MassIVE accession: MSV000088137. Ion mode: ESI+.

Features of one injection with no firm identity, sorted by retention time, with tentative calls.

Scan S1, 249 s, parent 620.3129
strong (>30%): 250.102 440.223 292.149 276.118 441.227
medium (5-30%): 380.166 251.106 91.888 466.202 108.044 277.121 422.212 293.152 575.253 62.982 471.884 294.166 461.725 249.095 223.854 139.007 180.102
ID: [M+NH4]+ of C35H39FN2O6; a weak lead is CCOc1ccc(NC(=O)c2c(-c3ccccc3)c(-c3ccc(F)cc3)n(CCC(O)CC(O)CC(=O)O)c2C(C)C)cc1 or something close to it. Class: Pyrroles. Estimated probability 0.52.
Fragment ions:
108.044: C6H6NO+
180.102: C10H14NO2+
250.102: C17H13FN+
292.149: C20H19FN+
466.202: C27H29FNO5+ (loss of C8H14N2O)
Possible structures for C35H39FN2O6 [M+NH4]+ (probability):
CC(C)c1c(C(=O)Nc2ccc(CCO)cc2)c(-c2ccccc2)c(-c2ccc(F)cc2)n1CCC(O)CC(O)CC(=O)O 0.29
CCOc1ccc(NC(=O)c2c(-c3ccccc3)c(-c3ccc(F)cc3)n(CCC(O)CC(O)CC(=O)O)c2C(C)C)cc1 0.22
CC(C)c1c(C(=O)Nc2ccc(C(C)O)cc2)c(-c2ccccc2)c(-c2ccc(F)cc2)n1CCC(O)CC(O)CC(=O)O 0.10
something else 0.39

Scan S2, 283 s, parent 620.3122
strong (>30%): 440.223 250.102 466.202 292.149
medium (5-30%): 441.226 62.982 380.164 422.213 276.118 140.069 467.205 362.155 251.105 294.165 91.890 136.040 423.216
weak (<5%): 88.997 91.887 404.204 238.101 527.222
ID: [M+NH4]+ of C35H39FN2O6; a weak lead is CCOc1ccc(NC(=O)c2c(-c3ccccc3)c(-c3ccc(F)cc3)n(CCC(O)CC(O)CC(=O)O)c2C(C)C)cc1 or something close to it. Class: Pyrroles. Estimated probability 0.52.
Fragment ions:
250.102: C17H13FN+
292.149: C20H19FN+
294.165: C20H21FN+
362.155: C23H21FNO2+
380.164: C26H22NO2+
466.202: C27H29FNO5+ (loss of C8H14N2O)
Possible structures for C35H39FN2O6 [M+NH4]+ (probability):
CC(C)c1c(C(=O)Nc2ccc(CCO)cc2)c(-c2ccccc2)c(-c2ccc(F)cc2)n1CCC(O)CC(O)CC(=O)O 0.29
CCOc1ccc(NC(=O)c2c(-c3ccccc3)c(-c3ccc(F)cc3)n(CCC(O)CC(O)CC(=O)O)c2C(C)C)cc1 0.22
CC(C)c1c(C(=O)Nc2ccc(C(C)O)cc2)c(-c2ccccc2)c(-c2ccc(F)cc2)n1CCC(O)CC(O)CC(=O)O 0.10
something else 0.39

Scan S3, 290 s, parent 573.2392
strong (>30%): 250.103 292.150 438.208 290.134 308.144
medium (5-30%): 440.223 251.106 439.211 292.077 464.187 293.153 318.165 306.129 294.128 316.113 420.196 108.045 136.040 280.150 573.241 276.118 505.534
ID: C33H34FN2O6+; most likely C33H33FN2O6 as [M+H]+. No structure assigned. Class: Pyrroles. Estimated probability 0.83.
Fragment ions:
250.103: C17H13FN+
276.118: C19H15FN+
280.150: C19H19FN+
290.134: C20H17FN+
292.150: C20H19FN+
294.128: C22H16N+
318.165: C22H21FN+
573.241: C33H34FN2O6+ precursor

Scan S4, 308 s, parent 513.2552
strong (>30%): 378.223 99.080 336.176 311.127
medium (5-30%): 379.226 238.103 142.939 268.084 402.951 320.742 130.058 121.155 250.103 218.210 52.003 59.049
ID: Low-mass fragments fit 99.080 C6H11O+, 59.049 C3H7O+.

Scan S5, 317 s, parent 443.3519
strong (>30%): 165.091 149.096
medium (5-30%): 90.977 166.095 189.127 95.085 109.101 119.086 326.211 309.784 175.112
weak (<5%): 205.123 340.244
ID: C29H47O3+; most likely C29H46O3 as [M+H]+. No structure assigned. Class: Prenol lipids. Estimated probability 0.71.
Fragment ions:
95.085: C7H11+
109.101: C8H13+
119.086: C9H11+
149.096: C10H13O+
165.091: C10H13O2+
175.112: C12H15O+
189.127: C13H17O+
205.123: C13H17O2+
Possible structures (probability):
13'-carboxy-alpha-tocopherol, Cc1c(C)c2c(c(C)c1O)CCC(C)(CCCC(C)CCCC(C)CCCC(C)C(=O)O)O2 as [M+H-H2O]+ 0.09
CC(C)=CCCC(C)=CCCC(C)=CCCC(C)(O)CCc1c(C)c(C)c(O)c(O)c1C as [M+H]+ 0.06
CC(C)=CCCC(C)=CCCC(C)=CCCC(C)(O)CCc1c(C)c(O)c(C)c(C)c1O as [M+H]+ 0.06
CC(C)=CCCC(C)=CCCC(C)=CCCC(C)(O)CCc1c(C)c(C)c(C)c(O)c1O as [M+H]+ 0.05
something else 0.74

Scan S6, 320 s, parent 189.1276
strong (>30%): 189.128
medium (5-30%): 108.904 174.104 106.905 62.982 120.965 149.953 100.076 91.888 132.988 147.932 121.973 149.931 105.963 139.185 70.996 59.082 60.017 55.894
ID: Best ion formula, uncertain: C13H17O+. The call may need more than this one scan.

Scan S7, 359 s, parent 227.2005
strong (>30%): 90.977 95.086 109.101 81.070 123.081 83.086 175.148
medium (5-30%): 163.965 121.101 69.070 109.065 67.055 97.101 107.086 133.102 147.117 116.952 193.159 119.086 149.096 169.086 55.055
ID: C14H27O2+; most likely C14H26O2 as [M+H]+. No structure assigned. Estimated probability 0.94.
Fragment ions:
55.055: C4H7+ (loss of C10H20O2)
67.055: C5H7+ (loss of C9H20O2)
69.070: C5H9+ (loss of C9H18O2)
81.070: C6H9+ (loss of C8H18O2)
83.086: C6H11+ (loss of C8H16O2)
95.086: C7H11+ (loss of C7H16O2)
97.101: C7H13+ (loss of C7H14O2)
107.086: C8H11+ (loss of C6H16O2)
109.065: C7H9O+ (loss of C7H18O)
109.101: C8H13+ (loss of C6H14O2)
119.086: C9H11+ (loss of C5H16O2)
121.101: C9H13+ (loss of C5H14O2)
123.081: C8H11O+ (loss of C6H16O)
147.117: C11H15+ (loss of C3H12O2)
175.148: C13H19+ (loss of CH8O2)
193.159: C13H21O+ (loss of CH6O)

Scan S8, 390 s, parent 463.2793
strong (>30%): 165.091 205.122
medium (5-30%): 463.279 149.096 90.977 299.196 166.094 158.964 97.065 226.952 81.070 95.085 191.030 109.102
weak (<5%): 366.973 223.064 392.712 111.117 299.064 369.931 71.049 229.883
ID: Low-mass fragments fit 149.096 C10H13O+, 109.102 C8H13+, 97.065 C6H9O+, 95.085 C7H11+, 81.070 C6H9+.

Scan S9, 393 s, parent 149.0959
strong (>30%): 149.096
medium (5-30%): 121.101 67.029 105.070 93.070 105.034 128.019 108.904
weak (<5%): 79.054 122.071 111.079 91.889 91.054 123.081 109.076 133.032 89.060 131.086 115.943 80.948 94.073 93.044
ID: Best ion formula, uncertain: C10H13O+. Estimated probability 0.59.
Fragment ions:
79.054: C6H7+ (loss of C4H6O)
91.054: C7H7+ (loss of C3H6O)
93.070: C7H9+ (loss of C3H4O)
105.034: C7H5O+ (loss of C3H8)
105.070: C8H9+ (loss of C2H4O)
121.101: C9H13+ (loss of CO)
123.081: C8H11O+ (loss of C2H2)
131.086: C10H11+ (loss of H2O)
149.096: C10H13O+ precursor
Possible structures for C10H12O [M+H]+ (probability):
Mesitaldehyde, Cc1cc(C)c(C=O)c(C)c1 0.14
2,4,5-trimethylbenzaldehyde, Cc1cc(C)c(C=O)cc1C 0.03
something else 0.83

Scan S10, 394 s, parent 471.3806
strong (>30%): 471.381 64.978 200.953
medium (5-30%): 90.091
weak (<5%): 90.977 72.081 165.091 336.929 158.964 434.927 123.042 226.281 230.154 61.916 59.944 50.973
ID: Low-mass fragments fit 90.091 C4H12NO+, 72.081 C4H10N+.

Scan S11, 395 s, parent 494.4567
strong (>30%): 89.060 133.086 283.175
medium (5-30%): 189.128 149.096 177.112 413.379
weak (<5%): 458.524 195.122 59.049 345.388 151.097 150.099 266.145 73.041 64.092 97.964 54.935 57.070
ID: C31H60NO3+; most likely C31H56O3 as [M+NH4]+. No structure assigned. Estimated probability 0.87.
Fragment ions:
149.096: C10H13O+
189.128: C13H17O+
413.379: C29H49O+ (loss of C2H11NO2)

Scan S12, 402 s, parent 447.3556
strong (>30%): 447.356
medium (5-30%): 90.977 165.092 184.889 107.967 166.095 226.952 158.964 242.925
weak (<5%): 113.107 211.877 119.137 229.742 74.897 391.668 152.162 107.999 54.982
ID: Low-mass fragments fit 165.092 C10H13O2+, 113.107 C6H13N2+.
